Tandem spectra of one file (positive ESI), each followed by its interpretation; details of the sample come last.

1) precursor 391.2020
strong (>30%): 251.046 [C12H12O4P+ (loss of C10H20)]
medium (5-30%): 233.043 153.071 [C12H9+] 252.055 175.018
weak (<5%): 150.030 345.194 207.030 264.272 225.043 140.086 171.064 154.069 181.078 389.189 272.039 363.215 220.971 253.060 384.212
Assignment: Tentatively Isodecyl diphenyl phosphate, CC(C)CCCCCCCOP(=O)(Oc1ccccc1)Oc1ccccc1 (C22H31O4P, [M+H]+). Likely class: Organic phosphoric acids and derivatives. (p = 0.58). Retention 7.4 min.
Structure candidates for C22H31O4P [M+H]+, most likely first: Isodecyl diphenyl phosphate, CC(C)CCCCCCCOP(=O)(Oc1ccccc1)Oc1ccccc1, p=0.58; decyl diphenyl phosphate, CCCCCCCCCCOP(=O)(Oc1ccccc1)Oc1ccccc1, p=0.11; something else, p=0.31

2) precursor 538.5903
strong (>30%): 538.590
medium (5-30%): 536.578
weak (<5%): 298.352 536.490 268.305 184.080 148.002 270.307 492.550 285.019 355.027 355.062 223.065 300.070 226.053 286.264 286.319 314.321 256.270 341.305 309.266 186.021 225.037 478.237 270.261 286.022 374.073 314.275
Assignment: Best ion formula, uncertain: C36H76NO+. Retention 7.7 min.

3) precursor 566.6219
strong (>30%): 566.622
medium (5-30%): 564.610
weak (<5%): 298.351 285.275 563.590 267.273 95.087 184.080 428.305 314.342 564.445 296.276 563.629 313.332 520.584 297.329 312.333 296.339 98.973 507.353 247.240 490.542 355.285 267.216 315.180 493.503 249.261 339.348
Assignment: Tentative formulas, best first: C38H80NO+ 0.19. Retention 8.0 min.

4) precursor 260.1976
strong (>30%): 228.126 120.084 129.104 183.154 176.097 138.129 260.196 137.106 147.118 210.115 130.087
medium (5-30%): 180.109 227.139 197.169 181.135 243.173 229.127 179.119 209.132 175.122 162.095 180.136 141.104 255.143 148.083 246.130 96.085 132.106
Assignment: Precursor loses NH3 to 243.173. Low-mass fragments fit 141.104 C7H13N2O+, 138.129 C9H16N+, 130.087 C6H12NO2+, 129.104 C6H13N2O+. Retention 3.9 min.

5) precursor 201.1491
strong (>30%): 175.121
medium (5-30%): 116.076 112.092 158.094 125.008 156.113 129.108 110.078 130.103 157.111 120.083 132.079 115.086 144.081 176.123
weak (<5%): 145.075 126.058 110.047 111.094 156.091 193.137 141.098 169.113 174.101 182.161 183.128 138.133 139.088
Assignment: Not annotated. Retention 3.9 min.

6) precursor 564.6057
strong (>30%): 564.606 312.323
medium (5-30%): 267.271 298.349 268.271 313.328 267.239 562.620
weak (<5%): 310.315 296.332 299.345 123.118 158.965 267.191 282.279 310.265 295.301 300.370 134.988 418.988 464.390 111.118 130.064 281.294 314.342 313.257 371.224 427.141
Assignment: Best ion formula, uncertain: C38H78NO+. Retention 8.8 min.

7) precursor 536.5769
strong (>30%): 536.575 [C36H74NO+ precursor] 284.294 [C18H38NO+]
medium (5-30%): 312.323 239.235 [C16H31O+] 534.599 313.333 267.266 [C18H35O+] 298.344 285.295 264.265 240.237
weak (<5%): 270.315 [C18H40N+] 252.271 [C17H34N+] 534.523 268.267 148.005 270.290 298.318 282.275 282.245 495.310 265.266 283.286 97.105 299.072 312.261 341.245 419.224
Assignment: Best ion formula, uncertain: C36H74NO+. This scan alone may not settle the call. (p = 0.74). Retention 8.4 min.
Structure candidates for C36H73NO [M+H]+, most likely first: N-octadecyloctadecanamide, CCCCCCCCCCCCCCCCCCNC(=O)CCCCCCCCCCCCCCCCC, p=0.05; 16-methyl-N-(16-methylheptadecyl)heptadecanamide, CC(C)CCCCCCCCCCCCCCCNC(=O)CCCCCCCCCCCCCCC(C)C, p=0.03; N-hexadecylicosanamide, CCCCCCCCCCCCCCCCCCCC(=O)NCCCCCCCCCCCCCCCC, p=0.03; something else, p=0.89

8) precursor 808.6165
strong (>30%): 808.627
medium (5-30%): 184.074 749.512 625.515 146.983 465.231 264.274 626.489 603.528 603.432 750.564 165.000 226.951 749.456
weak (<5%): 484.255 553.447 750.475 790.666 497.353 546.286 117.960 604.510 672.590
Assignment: Best ion formula, uncertain: C47H87NO7P+. This scan alone may not settle the call. Retention 9.7 min.

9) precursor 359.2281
strong (>30%): 200.141 201.127 [C14H17O+ (loss of C2H14N4O4)] 183.114 [C9H15N2O2+ (loss of C7H16N2O3)]
medium (5-30%): 155.121 141.104 129.106 228.136 147.116 [C11H15+] 138.095 175.121 202.130 245.184 187.105 255.169 [C13H23N2O3+ (loss of C3H8N2O2)] 184.109 [C8H14N3O2+ (loss of C8H17NO3)] 279.171 [C15H23N2O3+ (loss of CH8N2O2)] 186.125 [C8H16N3O2+ (loss of C8H15NO3)] 325.173 132.099 166.087 [C9H12NO2+ (loss of C7H19N3O3)] 112.089 156.107 229.118 [C10H17N2O4+ (loss of C6H14N2O)] 120.086 136.074
weak (<5%): 143.125 357.179 215.139 [C10H19N2O3+ (loss of C6H12N2O2)]
Assignment: Tentatively Asn-Ile-Leu, CCC(C)C(NC(=O)C(N)CC(N)=O)C(=O)NC(CC(C)C)C(=O)O or a related isomer (C16H30N4O5, [M+H]+). (p = 0.51). Retention 3.8 min.

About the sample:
Source given for the study: animalia
Mass spectrometer: maXis
Preparation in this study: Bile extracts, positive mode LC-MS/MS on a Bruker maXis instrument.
Material: bile
Method: positive mode LC-MS/MS, maXis
Study: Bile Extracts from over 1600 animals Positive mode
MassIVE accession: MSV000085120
